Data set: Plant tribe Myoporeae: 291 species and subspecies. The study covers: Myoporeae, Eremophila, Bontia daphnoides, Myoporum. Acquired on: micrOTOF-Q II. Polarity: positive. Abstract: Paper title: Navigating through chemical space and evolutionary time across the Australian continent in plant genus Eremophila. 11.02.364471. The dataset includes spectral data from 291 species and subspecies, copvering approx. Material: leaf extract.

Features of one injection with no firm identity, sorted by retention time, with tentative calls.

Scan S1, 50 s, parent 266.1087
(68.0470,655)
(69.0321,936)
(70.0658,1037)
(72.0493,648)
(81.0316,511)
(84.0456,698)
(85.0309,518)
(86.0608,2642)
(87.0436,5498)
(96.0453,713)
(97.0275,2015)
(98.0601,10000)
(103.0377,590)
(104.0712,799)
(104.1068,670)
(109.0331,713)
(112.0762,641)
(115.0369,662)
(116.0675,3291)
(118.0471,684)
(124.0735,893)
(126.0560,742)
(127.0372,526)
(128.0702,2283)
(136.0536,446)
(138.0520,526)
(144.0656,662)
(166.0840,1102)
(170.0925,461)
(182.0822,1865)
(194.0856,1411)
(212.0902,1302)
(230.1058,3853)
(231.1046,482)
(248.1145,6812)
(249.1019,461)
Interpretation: Tentatively Pro-Gln, NC(=O)CCC(NC(=O)C1CCCN1)C(=O)O or a related isomer (C10H17N3O4, [M+Na]+). (p = 0.68).
Possible structures for C10H17N3O4 [M+Na]+ (probability): 0.68 Pro-Gln, NC(=O)CCC(NC(=O)C1CCCN1)C(=O)O | 0.32 something else

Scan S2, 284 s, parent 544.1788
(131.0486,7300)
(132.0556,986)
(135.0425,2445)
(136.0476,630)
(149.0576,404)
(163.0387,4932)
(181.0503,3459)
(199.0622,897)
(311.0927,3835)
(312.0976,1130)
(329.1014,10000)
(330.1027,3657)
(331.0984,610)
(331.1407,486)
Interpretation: Ion formula probably C27H30NO11+. (p = 0.61)

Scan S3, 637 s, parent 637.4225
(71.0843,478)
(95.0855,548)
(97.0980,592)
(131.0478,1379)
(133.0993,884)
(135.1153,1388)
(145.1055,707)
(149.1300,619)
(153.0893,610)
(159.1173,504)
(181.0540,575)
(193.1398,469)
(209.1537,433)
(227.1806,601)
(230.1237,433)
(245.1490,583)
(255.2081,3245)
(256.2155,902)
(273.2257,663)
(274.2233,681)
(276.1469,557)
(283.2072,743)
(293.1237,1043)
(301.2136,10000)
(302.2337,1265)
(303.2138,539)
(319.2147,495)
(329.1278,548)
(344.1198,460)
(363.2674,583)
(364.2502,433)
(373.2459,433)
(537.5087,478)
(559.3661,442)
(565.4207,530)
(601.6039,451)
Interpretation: Ion formula probably C36H61O9+. This scan alone may not settle the call. (p = 0.57)

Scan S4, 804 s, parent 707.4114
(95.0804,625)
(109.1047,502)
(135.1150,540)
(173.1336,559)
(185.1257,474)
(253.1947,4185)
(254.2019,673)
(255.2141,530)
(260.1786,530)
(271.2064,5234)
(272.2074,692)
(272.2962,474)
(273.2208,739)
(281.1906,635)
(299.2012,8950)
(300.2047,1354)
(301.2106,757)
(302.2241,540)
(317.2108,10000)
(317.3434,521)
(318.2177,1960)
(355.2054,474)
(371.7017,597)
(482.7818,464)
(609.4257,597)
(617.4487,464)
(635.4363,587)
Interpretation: Ion formula probably C35H64O12P+. (p = 0.60)

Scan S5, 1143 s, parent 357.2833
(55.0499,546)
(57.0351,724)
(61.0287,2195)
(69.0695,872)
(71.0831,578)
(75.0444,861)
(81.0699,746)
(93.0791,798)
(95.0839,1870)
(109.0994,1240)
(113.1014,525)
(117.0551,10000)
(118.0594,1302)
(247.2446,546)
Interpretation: Ion formula probably C18H37N4O3+. This spectrum alone may not be enough to confirm it. (p = 0.53)
